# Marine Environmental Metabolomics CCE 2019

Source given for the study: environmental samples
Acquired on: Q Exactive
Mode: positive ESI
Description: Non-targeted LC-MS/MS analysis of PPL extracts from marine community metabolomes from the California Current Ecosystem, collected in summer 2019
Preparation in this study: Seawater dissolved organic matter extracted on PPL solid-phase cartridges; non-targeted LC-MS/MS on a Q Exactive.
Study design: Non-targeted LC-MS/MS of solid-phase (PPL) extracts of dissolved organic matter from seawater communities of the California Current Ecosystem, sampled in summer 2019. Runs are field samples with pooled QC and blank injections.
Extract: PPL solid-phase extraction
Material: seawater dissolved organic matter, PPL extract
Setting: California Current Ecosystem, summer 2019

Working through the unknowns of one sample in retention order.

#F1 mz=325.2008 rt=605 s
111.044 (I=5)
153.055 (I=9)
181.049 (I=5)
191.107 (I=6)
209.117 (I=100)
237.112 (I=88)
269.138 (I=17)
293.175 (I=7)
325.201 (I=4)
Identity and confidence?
C18H29O5+; most likely C18H28O5 as [M+H]+. No structure assigned. Confidence 0.84.
Assigned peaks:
  325.201 C18H29O5+ (precursor)
  237.112 C13H17O4+ loss of C5H12O
  209.117 C12H17O3+ loss of C6H12O2
  191.107 C12H15O2+ loss of C6H14O3
  181.049 C9H9O4+ loss of C9H20O
  153.055 C8H9O3+ loss of C10H20O2
  111.044 C6H7O2+

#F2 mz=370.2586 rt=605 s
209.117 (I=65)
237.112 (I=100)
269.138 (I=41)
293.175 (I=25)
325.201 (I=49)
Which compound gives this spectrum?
Best ion formula, uncertain: C20H36NO5+.

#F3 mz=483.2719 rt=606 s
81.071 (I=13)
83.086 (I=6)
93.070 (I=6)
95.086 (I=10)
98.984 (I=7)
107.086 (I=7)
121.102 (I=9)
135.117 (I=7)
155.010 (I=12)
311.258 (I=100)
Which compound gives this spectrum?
Ion formula C22H44O9P+; adduct and structure open.

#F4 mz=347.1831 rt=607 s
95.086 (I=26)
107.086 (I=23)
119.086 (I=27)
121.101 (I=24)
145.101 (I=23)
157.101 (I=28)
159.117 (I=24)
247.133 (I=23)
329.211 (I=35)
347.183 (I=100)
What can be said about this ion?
Best ion formula, uncertain: C18H28NaO5+. A better scan would help confirm this. Confidence 0.73.
Assigned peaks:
  347.183 C18H28NaO5+ (precursor)
  247.133 C15H19O3+ loss of C3H9NaO2
  159.117 C12H15+ loss of C6H13NaO5
  145.101 C11H13+
  121.101 C9H13+
  119.086 C9H11+
  107.086 C8H11+
  95.086 C7H11+

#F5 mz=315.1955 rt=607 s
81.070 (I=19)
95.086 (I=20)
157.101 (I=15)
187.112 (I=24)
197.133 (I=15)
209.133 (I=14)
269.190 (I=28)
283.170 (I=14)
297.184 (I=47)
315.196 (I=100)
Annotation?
Ion formula C20H27O3+; adduct and structure open. Class: Prenol lipids. Confidence 1.00.
Assigned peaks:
  315.196 C20H27O3+ (precursor)
  283.170 C19H23O2+ loss of CH4O
  269.190 C19H25O+ loss of CH2O2
  209.133 C16H17+ loss of C4H10O3
  197.133 C15H17+ loss of C5H10O3
  187.112 C13H15O+ loss of C7H12O2
  95.086 C7H11+
  81.070 C6H9+

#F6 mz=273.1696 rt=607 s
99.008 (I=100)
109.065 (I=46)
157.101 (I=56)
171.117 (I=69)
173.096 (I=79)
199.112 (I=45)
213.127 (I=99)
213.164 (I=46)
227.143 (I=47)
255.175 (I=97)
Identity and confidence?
C14H25O5+; most likely C14H24O5 as [M+H]+. No structure assigned. Confidence 0.89.
Assigned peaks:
  171.117 C13H15+ loss of CH10O5
  109.065 C7H9O+ loss of C7H16O4
  99.008 C4H3O3+ loss of C10H22O2

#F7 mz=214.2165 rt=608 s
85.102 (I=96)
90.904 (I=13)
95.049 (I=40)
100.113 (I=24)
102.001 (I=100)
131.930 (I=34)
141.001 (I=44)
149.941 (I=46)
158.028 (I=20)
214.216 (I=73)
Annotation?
C13H28NO+; most likely C13H27NO as [M+H]+. No structure assigned.

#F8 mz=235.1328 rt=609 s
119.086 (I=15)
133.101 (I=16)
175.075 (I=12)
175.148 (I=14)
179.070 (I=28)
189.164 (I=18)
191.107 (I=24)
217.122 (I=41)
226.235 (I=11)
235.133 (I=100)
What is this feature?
C14H19O3+; most likely C14H18O3 as [M+H]+. No structure assigned. Confidence 0.83.
Assigned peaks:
  235.133 C14H19O3+ (precursor)
  217.122 C14H17O2+ loss of H2O
  191.107 C12H15O2+ loss of C2H4O
  179.070 C10H11O3+ loss of C4H8
  175.075 C11H11O2+ loss of C3H8O
  133.101 C10H13+ loss of C4H6O3
  119.086 C9H11+ loss of C5H8O3

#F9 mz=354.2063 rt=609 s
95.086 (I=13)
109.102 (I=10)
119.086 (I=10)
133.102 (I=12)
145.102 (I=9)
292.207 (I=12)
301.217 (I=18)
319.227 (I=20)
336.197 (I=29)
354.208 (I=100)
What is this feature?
Best ion formula, uncertain: C22H28NO3+. Confidence 0.70.
Assigned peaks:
  354.208 C22H28NO3+ (precursor)
  336.197 C22H26NO2+ loss of H2O
  292.207 C21H26N+ loss of CH2O3
  145.102 C11H13+
  133.102 C10H13+
  119.086 C9H11+
  109.102 C8H13+
  95.086 C7H11+

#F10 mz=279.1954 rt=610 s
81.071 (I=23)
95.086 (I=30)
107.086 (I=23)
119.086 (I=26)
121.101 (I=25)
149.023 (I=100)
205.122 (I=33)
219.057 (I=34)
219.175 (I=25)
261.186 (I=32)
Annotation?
Losses from the precursor: H2O to 261.186, C2H4O2 to 219.175. Small ions: 121.101 C9H13+, 119.086 C9H11+, 107.086 C8H11+, 95.086 C7H11+, 81.071 C6H9+.

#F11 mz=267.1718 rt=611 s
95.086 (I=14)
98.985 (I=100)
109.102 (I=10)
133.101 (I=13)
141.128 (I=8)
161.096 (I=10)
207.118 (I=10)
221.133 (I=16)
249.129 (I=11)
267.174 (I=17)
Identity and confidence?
Best ion formula, uncertain: C12H28O4P+. Confidence 0.66.
Assigned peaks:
  267.174 C12H28O4P+ (precursor)
  141.128 C9H17O+ loss of C3H11O3P
  133.101 C10H13+ loss of C2H15O4P
  109.102 C8H13+ loss of C4H15O4P
  98.985 H4O4P+ loss of C12H24
  95.086 C7H11+ loss of C5H17O4P

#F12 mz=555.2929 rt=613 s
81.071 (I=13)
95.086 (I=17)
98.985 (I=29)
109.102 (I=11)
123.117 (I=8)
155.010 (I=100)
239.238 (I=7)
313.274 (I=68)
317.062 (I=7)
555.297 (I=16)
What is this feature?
Likely the lipid LPI 16:0 (C25H49O12P, [M+H-H2O]+). Confidence 0.81.
Assigned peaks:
  555.297 C25H48O11P+ (precursor)
  239.238 C16H31O+
  155.010 C3H8O5P+
  123.117 C9H15+
  109.102 C8H13+
  98.985 H4O4P+
  95.086 C7H11+
  81.071 C6H9+

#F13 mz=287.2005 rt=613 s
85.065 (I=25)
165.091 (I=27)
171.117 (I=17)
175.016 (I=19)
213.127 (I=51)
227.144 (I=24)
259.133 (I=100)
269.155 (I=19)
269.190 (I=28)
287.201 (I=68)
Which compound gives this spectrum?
Ion formula C19H27O2+; adduct and structure open. Confidence 1.00.
Assigned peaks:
  287.201 C19H27O2+ (precursor)
  227.144 C16H19O+ loss of C3H8O
  213.127 C15H17O+ loss of C4H10O
  171.117 C13H15+ loss of C6H12O2
  165.091 C10H13O2+ loss of C9H14
  85.065 C5H9O+

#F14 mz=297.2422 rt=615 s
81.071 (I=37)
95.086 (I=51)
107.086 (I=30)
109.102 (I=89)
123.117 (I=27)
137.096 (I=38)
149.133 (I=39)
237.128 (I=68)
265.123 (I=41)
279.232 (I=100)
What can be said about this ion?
C18H33O3+; most likely C18H32O3 as [M+H]+. No structure assigned. Confidence 0.78.
Assigned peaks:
  149.133 C11H17+ loss of C7H16O3
  137.096 C9H13O+ loss of C9H20O2
  123.117 C9H15+ loss of C9H18O3
  109.102 C8H13+ loss of C10H20O3
  107.086 C8H11+ loss of C10H22O3
  95.086 C7H11+
  81.071 C6H9+

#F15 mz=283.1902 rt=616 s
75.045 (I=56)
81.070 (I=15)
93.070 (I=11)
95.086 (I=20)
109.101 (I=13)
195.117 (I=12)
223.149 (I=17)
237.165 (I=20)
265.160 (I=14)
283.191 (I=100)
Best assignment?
C16H27O4+; most likely C16H26O4 as [M+H]+. No structure assigned. Confidence 0.80.
Assigned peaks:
  283.191 C16H27O4+ (precursor)
  195.117 C15H15+ loss of CH12O4
  109.101 C8H13+ loss of C8H14O4
  95.086 C7H11+ loss of C9H16O4
  93.070 C7H9+ loss of C9H18O4
  81.070 C6H9+
  75.045 C3H7O2+

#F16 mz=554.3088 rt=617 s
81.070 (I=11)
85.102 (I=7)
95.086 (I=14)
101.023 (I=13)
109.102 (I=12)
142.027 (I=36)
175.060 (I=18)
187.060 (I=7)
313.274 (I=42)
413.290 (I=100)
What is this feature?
Likely the lipid PE 20:1;O2 (C25H48NO10P, [M+H]+). Confidence 0.72.
Assigned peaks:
  413.290 C23H41O6+ loss of C2H8NO4P
  313.274 C19H37O3+
  187.060 C8H11O5+
  175.060 C7H11O5+
  142.027 C2H9NO4P+
  109.102 C8H13+
  101.023 C4H5O3+
  95.086 C7H11+
  85.102 C6H13+
  81.070 C6H9+

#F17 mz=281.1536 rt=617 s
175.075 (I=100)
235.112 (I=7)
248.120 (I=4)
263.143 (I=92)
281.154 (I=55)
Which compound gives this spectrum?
C19H21O2+; most likely C19H20O2 as [M+H]+. No structure assigned. Confidence 0.84.
Assigned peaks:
  281.154 C19H21O2+ (precursor)
  175.075 C11H11O2+ loss of C8H10

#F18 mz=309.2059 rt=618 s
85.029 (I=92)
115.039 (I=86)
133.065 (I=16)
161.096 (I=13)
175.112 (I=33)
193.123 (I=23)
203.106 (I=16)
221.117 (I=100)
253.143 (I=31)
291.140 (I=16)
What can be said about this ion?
C18H29O4+; most likely C18H28O4 as [M+H]+. No structure assigned. Confidence 0.85.
Assigned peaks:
  193.123 C12H17O2+ loss of C6H12O2
  175.112 C12H15O+ loss of C6H14O3
  161.096 C11H13O+ loss of C7H16O3
  133.065 C9H9O+ loss of C9H20O3
  115.039 C5H7O3+ loss of C13H22O
  85.029 C4H5O2+

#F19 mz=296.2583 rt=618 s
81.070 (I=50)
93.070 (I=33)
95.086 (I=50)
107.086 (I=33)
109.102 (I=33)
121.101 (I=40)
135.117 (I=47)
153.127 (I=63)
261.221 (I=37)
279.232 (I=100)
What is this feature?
Ion formula C18H34NO2+; adduct and structure open. Confidence 1.00.
Assigned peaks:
  153.127 C10H17O+ loss of C8H17NO
  135.117 C10H15+ loss of C8H19NO2
  121.101 C9H13+ loss of C9H21NO2
  109.102 C8H13+ loss of C10H21NO2
  107.086 C8H11+ loss of C10H23NO2
  95.086 C7H11+
  93.070 C7H9+
  81.070 C6H9+

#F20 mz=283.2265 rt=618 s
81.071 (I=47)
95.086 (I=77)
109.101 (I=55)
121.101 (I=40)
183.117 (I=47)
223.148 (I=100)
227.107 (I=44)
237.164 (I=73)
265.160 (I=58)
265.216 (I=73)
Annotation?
Ion formula C17H31O3+; adduct and structure open.

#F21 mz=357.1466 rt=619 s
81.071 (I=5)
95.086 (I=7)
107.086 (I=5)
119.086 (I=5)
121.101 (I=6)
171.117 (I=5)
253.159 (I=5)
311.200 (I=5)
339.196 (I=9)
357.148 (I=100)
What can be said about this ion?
Best ion formula, uncertain: C19H26KO4+. Another ion of the same compound would help confirm this. Confidence 0.70.
Assigned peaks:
  357.148 C19H26KO4+ (precursor)
  253.159 C18H21O+ loss of CH5KO3
  171.117 C13H15+ loss of C6H11KO4
  121.101 C9H13+
  119.086 C9H11+
  107.086 C8H11+
  95.086 C7H11+
  81.071 C6H9+

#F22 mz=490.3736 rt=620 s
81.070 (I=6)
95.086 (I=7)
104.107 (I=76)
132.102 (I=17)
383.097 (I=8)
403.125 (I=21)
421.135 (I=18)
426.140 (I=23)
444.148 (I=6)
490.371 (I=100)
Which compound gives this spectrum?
Small ions: 132.102 C6H14NO2+, 104.107 C5H14NO+, 95.086 C7H11+, 81.070 C6H9+.

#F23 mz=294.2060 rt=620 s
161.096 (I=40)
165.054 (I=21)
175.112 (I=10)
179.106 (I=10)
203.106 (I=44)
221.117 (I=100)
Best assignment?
Ion formula C17H28NO3+; adduct and structure open. A better scan would help confirm this.

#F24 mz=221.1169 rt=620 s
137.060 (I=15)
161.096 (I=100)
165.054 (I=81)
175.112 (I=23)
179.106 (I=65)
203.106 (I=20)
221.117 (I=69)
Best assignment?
C13H17O3+; most likely C13H16O3 as [M+H]+. No structure assigned. Confidence 0.82.
Ranked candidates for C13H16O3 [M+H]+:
  CC(=O)C=CC12OC1(C)C=CC(=O)C2(C)C, p=0.29
  7-tert-butyl-1-oxaspiro[4.5]deca-6,9-diene-2,8-dione, CC(C)(C)C1=CC2(C=CC1=O)CCC(=O)O2, p=0.05
  something else, p=0.66
Assigned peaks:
  221.117 C13H17O3+ (precursor)
  203.106 C13H15O2+ loss of H2O
  179.106 C11H15O2+ loss of C2H2O
  175.112 C12H15O+ loss of CH2O2
  165.054 C9H9O3+ loss of C4H8
  161.096 C11H13O+ loss of C2H4O2
  137.060 C8H9O2+ loss of C5H8O

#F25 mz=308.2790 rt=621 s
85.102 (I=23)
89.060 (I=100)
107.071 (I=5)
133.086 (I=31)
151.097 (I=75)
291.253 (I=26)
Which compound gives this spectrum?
Tentatively 2-[2-(2-decoxyethoxy)ethoxy]ethanol, CCCCCCCCCCOCCOCCOCCO or a related isomer (C16H34O4, [M+NH4]+). Confidence 0.56.
Ranked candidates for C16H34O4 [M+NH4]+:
  2-[2-(2-decoxyethoxy)ethoxy]ethanol, CCCCCCCCCCOCCOCCOCCO, p=0.56
  2-[2-[2-(8-methylnonoxy)ethoxy]ethoxy]ethanol, CC(C)CCCCCCCOCCOCCOCCO, p=0.11
  something else, p=0.33
Assigned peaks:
  151.097 C6H15O4+ loss of C10H23N
  107.071 C4H11O3+
  85.102 C6H13+

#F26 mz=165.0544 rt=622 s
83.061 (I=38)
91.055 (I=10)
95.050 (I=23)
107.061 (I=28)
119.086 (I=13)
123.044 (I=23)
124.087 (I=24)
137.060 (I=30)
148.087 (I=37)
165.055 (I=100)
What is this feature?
Ion formula C9H9O3+; adduct and structure open.

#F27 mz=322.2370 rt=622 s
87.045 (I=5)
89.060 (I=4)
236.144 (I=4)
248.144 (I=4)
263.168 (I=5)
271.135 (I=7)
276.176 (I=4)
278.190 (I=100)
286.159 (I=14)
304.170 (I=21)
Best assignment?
C19H32NO3+; most likely C19H28O3 as [M+NH4]+. No structure assigned.

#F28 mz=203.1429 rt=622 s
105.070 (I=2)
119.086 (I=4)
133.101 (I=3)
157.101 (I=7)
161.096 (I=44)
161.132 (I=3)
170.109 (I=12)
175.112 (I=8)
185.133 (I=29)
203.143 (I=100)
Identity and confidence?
C14H19O+; most likely C14H18O as [M+H]+. No structure assigned. Confidence 0.70.
Assigned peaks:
  203.143 C14H19O+ (precursor)
  185.133 C14H17+ loss of H2O
  175.112 C12H15O+ loss of C2H4
  170.109 C13H14+•
  161.096 C11H13O+ loss of C3H6
  133.101 C10H13+ loss of C4H6O
  119.086 C9H11+ loss of C5H8O
  105.070 C8H9+ loss of C6H10O

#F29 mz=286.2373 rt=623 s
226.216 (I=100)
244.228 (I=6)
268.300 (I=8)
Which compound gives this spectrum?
C16H32NO3+; most likely C16H31NO3 as [M+H]+. No structure assigned. Confidence 0.77.
Assigned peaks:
  244.228 C14H30NO2+ loss of C2H2O
  226.216 C14H28NO+ loss of C2H4O2

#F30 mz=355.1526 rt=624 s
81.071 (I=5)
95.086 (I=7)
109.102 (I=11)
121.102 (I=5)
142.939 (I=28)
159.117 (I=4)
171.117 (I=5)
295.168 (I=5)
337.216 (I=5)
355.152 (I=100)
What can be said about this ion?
Small ions: 171.117 C13H15+, 159.117 C12H15+, 121.102 C9H13+, 109.102 C8H13+, 95.086 C7H11+, 81.071 C6H9+.

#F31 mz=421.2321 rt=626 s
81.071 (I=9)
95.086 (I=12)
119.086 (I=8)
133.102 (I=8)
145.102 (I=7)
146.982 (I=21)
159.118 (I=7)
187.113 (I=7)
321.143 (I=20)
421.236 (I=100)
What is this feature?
Likely Tri(butoxyethyl)phosphate, CCCCOCCOP(=O)(OCCOCCCC)OCCOCCCC (C18H39O7P, [M+Na]+). A better scan would help confirm this. Confidence 0.74.
Ranked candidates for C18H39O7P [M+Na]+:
  Tri(butoxyethyl)phosphate, CCCCOCCOP(=O)(OCCOCCCC)OCCOCCCC, p=0.74
  tris[2-(2-methylpropoxy)ethyl] phosphate, CC(C)COCCOP(=O)(OCCOCC(C)C)OCCOCC(C)C, p=0.06
  something else, p=0.20
Assigned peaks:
  421.236 C18H39NaO7P+ (precursor)
  187.113 C13H15O+
  159.118 C12H15+
  146.982 C2H5NaO4P+
  145.102 C11H13+
  133.102 C10H13+
  119.086 C9H11+
  95.086 C7H11+
  81.071 C6H9+

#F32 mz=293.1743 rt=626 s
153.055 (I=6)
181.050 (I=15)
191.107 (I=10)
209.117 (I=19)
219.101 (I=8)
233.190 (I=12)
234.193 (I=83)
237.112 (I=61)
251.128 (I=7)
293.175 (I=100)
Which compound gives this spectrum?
Best ion formula, uncertain: C17H25O4+. Confidence 0.75.
Assigned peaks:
  293.175 C17H25O4+ (precursor)
  237.112 C13H17O4+ loss of C4H8
  209.117 C12H17O3+ loss of C5H8O
  191.107 C12H15O2+ loss of C5H10O2
  181.050 C9H9O4+ loss of C8H16
  153.055 C8H9O3+ loss of C9H16O

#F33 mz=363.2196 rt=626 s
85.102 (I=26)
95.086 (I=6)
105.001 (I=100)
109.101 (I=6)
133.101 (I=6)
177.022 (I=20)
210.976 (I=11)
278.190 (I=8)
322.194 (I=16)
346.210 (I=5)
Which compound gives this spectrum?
C18H35O5S+; most likely C18H34O5S as [M+H]+. No structure assigned. A better scan would help confirm this. Confidence 0.89.
Assigned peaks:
  177.022 C6H9O4S+ loss of C12H26O
  133.101 C10H13+
  109.101 C8H13+
  105.001 C3H5O2S+
  95.086 C7H11+
  85.102 C6H13+

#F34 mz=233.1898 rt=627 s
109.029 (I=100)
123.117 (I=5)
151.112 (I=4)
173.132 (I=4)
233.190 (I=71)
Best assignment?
Ion formula C16H25O+; adduct and structure open.
